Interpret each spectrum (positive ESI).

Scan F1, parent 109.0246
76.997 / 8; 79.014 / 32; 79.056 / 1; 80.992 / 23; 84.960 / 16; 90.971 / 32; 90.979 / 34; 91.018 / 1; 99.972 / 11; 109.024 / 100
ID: Precursor loses CH2O to 79.014, CH4O to 76.997. Formula: undetermined. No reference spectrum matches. Observed at 0.3 min.

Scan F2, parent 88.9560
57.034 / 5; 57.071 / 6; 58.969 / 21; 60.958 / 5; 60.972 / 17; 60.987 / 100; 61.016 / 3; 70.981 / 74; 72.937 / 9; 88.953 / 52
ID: Reads as inorganic or metal-containing ion. Observed at 0.5 min.

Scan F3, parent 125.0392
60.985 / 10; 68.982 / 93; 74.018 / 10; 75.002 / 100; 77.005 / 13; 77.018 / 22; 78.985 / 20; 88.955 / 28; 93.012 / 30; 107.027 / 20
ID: Likely aluminium adduct ion: AlC2H10O4+. Observed at 0.8 min.

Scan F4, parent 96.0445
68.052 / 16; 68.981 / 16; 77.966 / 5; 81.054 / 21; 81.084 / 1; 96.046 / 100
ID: Best ion formula, uncertain: C5H6NO+. Observed at 1.6 min.

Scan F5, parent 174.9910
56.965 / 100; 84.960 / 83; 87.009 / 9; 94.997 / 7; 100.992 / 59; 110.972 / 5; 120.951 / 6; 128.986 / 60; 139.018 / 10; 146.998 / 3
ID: Reads as inorganic or metal-containing ion. Observed at 1.9 min.

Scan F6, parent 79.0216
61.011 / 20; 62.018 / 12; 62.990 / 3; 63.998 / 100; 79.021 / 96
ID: Precursor loses H2O to 61.011. C2H6OS, seen as [M+H]+; assigned to Dimethyl sulfoxide, C[S+](C)[O-]. Observed at 2.1 min.
Ranked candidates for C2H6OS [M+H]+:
Dimethyl sulfoxide, C[S+](C)[O-] (90%)
something else (10%)

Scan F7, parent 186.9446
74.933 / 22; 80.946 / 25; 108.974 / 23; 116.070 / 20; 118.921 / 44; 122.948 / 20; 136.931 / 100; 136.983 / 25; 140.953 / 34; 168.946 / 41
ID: Formula: undetermined. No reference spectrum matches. Observed at 2.1 min.

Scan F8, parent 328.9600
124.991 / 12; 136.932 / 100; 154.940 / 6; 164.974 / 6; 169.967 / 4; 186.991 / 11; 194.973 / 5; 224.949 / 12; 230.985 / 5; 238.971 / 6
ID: Reads as inorganic or metal-containing ion. Observed at 2.3 min.

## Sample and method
Organism or sample type: Mus musculus
MS platform: 6545 Q-TOF LC/MS
Preparation in this study: BALF extracted with chloroform-methanol-water (1:3:1); LC-MS/MS on Agilent 6545 Q-TOF, Poroshell 120 SB-C18 column (2.1 x 100 mm, 2.7 um), positive electrospray.
Material: bronchoalveolar lavage fluid
Health: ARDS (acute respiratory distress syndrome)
Treatment: sham
Latitude and longitude as deposited: 40.00 N, 83.02 W
Extract: chloroform-methanol-water (1:3:1)
Title: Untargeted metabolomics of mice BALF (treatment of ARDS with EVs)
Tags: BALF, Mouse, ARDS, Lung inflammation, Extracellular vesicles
